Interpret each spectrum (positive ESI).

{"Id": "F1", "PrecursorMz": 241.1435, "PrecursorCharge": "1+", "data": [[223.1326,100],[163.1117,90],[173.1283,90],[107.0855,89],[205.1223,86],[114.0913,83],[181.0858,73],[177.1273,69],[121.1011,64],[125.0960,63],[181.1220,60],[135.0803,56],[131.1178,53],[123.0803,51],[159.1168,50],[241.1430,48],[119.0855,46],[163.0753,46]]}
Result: C13H21O4+; most likely C13H20O4 as [M+H]+. No structure assigned. Observed at 327 s.
Peaks:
107.0855 C8H11+ (loss of C5H10O4)
119.0855 C9H11+ (loss of C4H10O4)
125.0960 C8H13O+ (loss of C5H8O3)
135.0803 C9H11O+ (loss of C4H10O3)
159.1168 C12H15+ (loss of CH6O4)
163.0753 C10H11O2+ (loss of C3H10O2)
163.1117 C11H15O+ (loss of C2H6O3)
177.1273 C12H17O+ (loss of CH2O2 + H2O)
181.0858 C10H13O3+ (loss of C3H8O)
181.1220 C11H17O2+ (loss of C2H4O2)
205.1223 C13H17O2+ (loss of 2 H2O)
223.1326 C13H19O3+ (loss of H2O)
241.1430 C13H21O4+ (precursor)

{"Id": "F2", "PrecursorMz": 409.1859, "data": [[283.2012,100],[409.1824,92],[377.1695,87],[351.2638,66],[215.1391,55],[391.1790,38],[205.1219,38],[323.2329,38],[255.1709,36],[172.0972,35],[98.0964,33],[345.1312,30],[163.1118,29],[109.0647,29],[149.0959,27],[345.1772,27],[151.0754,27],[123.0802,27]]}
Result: Low-mass fragments fit 172.0972 C8H14NO3+, 163.1118 C11H15O+, 151.0754 C9H11O2+, 149.0959 C10H13O+, 109.0647 C7H9O+, 98.0964 C6H12N+. Observed at 327 s.

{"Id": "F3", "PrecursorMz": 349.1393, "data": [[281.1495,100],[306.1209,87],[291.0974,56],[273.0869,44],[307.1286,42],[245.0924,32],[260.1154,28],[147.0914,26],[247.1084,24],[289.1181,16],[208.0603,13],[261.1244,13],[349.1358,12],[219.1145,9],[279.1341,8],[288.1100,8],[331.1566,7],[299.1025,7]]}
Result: Best ion formula, uncertain: C17H21N2O6+. Observed at 327 s.
Peaks:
147.0914 C9H11N2+
208.0603 C10H10NO4+ (loss of C7H11NO2)
245.0924 C13H13N2O3+ (loss of C4H8O3)
247.1084 C13H15N2O3+ (loss of C4H6O3)
260.1154 C14H16N2O3+•
273.0869 C14H13N2O4+ (loss of C3H8O2)
279.1341 C14H19N2O4+ (loss of C3H2O2)
289.1181 C15H17N2O4+ (loss of C2H4O2)
291.0974 C14H15N2O5+ (loss of C3H6O)
299.1025 C16H15N2O4+ (loss of CH6O2)
306.1209 C15H18N2O5+•
307.1286 C15H19N2O5+ (loss of C2H2O)
349.1358 C17H21N2O6+ (precursor)

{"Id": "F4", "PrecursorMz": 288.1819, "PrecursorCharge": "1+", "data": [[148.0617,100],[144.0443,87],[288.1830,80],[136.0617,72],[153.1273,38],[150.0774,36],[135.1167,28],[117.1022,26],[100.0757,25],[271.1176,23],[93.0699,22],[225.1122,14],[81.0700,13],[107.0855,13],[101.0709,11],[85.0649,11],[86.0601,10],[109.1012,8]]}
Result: Best ion formula, uncertain: C15H22N5O+. This ion alone may not settle the call. Observed at 329 s.
Peaks:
81.0700 C6H9+
85.0649 C5H9O+
86.0601 C4H8NO+
93.0699 C7H9+ (loss of C8H13N5O)
100.0757 C5H10NO+ (loss of C10H12N4)
101.0709 C4H9N2O+ (loss of C11H13N3)
107.0855 C8H11+ (loss of C7H11N5O)
109.1012 C8H13+ (loss of C7H9N5O)
117.1022 C5H13N2O+ (loss of C10H9N3)
135.1167 C10H15+ (loss of C5H7N5O)
136.0617 C5H6N5+ (loss of C10H16O)
144.0443 C9H6NO+ (loss of C6H16N4)
148.0617 C6H6N5+ (loss of C9H16O)
150.0774 C6H8N5+ (loss of C9H14O)
153.1273 C10H17O+ (loss of C5H5N5)
288.1830 C15H22N5O+ (precursor)

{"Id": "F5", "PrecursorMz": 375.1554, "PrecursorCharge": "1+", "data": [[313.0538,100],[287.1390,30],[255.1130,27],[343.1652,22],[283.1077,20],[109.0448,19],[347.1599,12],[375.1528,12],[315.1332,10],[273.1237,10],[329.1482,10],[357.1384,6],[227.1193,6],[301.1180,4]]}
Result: Losses from the precursor: CO to 347.1599, C2H4O2 to 315.1332. Observed at 329 s.

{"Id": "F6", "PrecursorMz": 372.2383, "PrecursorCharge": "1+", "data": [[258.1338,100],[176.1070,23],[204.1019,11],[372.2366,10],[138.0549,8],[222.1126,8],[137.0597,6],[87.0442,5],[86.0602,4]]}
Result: Best ion formula, uncertain: C19H34NO6+. This spectrum alone may not be enough to confirm it. Observed at 329 s.
Peaks:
86.0602 C4H8NO+
87.0442 C4H7O2+
137.0597 C8H9O2+
138.0549 C7H8NO2+
176.1070 C11H14NO+ (loss of C8H20O5)
204.1019 C12H14NO2+ (loss of C7H20O4)
258.1338 C12H20NO5+ (loss of C7H14O)
372.2366 C19H34NO6+ (precursor)

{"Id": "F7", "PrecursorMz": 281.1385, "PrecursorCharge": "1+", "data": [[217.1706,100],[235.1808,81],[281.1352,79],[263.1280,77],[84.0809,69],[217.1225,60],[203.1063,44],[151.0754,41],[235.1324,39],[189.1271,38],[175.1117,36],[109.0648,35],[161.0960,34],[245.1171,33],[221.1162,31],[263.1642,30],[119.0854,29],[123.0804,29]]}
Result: Losses from the precursor: H2O to 263.1280, 2 H2O to 245.1171, CH2O2 to 235.1324, CH2O2 + H2O to 217.1225. Low-mass fragments fit 151.0754 C9H11O2+, 119.0854 C9H11+, 109.0648 C7H9O+, 84.0809 C5H10N+. Possible markers: 84.0809 (lysine or pipecolate immonium). Observed at 333 s.

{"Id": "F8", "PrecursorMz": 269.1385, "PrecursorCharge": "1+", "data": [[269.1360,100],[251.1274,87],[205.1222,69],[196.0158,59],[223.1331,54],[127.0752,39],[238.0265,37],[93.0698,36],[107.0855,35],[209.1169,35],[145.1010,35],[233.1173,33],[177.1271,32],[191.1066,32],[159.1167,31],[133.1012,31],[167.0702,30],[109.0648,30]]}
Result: Losses from the precursor: H2O to 251.1274, CH2O2 to 223.1331, CH2O2 + H2O to 205.1222, C6H10O5 to 107.0855. Low-mass fragments fit 167.0702 C9H11O3+, 159.1167 C12H15+, 127.0752 C7H11O2+, 109.0648 C7H9O+, 107.0855 C8H11+, 93.0698 C7H9+. Observed at 335 s.

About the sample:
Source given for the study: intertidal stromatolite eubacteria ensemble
Mass spectrometer: Q Exactive
Preparation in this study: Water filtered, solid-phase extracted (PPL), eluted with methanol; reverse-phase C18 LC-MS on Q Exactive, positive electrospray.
This injection: method: C18 reverse phase, positive ESI, Q Exactive; material: pool water (dissolved organic matter); extract: methanol (100%); setting: stromatolite barrage pool; site: S7
Dataset: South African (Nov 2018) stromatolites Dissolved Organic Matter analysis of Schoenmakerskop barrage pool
